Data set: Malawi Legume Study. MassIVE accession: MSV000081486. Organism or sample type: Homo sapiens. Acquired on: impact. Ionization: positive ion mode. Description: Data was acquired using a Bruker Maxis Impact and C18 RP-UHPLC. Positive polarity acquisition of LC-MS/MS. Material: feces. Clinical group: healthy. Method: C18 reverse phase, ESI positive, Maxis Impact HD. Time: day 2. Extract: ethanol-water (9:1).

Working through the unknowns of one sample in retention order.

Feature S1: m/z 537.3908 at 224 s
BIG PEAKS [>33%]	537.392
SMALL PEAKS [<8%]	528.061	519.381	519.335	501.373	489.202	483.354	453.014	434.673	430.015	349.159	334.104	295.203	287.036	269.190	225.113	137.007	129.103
Ion formula C30H53N2O6+; adduct and structure open. This scan alone may not settle the call.

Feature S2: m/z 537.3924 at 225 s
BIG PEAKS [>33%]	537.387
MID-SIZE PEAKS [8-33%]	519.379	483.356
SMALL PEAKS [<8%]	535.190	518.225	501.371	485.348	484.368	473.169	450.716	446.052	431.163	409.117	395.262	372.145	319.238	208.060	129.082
Ion formula C30H53N2O6+; adduct and structure open. This scan alone may not settle the call.

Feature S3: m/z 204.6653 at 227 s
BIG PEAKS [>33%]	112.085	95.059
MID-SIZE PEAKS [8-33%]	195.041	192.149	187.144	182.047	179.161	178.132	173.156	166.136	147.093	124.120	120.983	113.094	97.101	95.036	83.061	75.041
No confident formula. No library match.

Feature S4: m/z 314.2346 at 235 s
BIG PEAKS [>33%]	314.232 [C17H32NO4+ precursor]	149.058 [C9H9O2+]
MID-SIZE PEAKS [8-33%]	312.220	305.686	299.171	281.213	277.224	273.089	256.126	255.160 [C14H23O4+ loss of C3H9N]	246.023	242.946	180.013	157.050 [C7H9O4+]	153.122	145.100 [C11H13+]	115.074 [C6H11O2+]	85.029 [C4H5O2+]
Best ion formula, uncertain: C17H32NO4+. This scan alone may not settle the call.

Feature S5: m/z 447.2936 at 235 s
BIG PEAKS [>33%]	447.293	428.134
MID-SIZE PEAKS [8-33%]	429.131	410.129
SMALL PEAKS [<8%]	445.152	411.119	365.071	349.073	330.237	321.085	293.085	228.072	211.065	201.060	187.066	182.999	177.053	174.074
Best ion formula, uncertain: C21H44NaO8+. This ion alone may not settle the call.

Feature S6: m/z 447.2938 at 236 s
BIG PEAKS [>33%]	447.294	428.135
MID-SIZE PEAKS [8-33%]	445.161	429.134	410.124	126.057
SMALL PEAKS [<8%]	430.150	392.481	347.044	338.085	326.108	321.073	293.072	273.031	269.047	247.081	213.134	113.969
Best ion formula, uncertain: C21H44NaO8+. This ion alone may not settle the call.

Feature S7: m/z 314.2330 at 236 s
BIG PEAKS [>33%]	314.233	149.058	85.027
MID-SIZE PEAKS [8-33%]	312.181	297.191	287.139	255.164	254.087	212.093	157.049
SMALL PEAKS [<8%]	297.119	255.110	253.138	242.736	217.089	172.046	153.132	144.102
Best ion formula, uncertain: C17H32NO4+.

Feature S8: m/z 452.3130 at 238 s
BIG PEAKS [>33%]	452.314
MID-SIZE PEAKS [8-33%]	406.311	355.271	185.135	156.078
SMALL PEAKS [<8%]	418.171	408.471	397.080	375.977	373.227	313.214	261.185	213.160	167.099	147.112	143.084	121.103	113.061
Fragments with one fitting formula: 113.061 C6H9O2+. No confident formula. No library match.
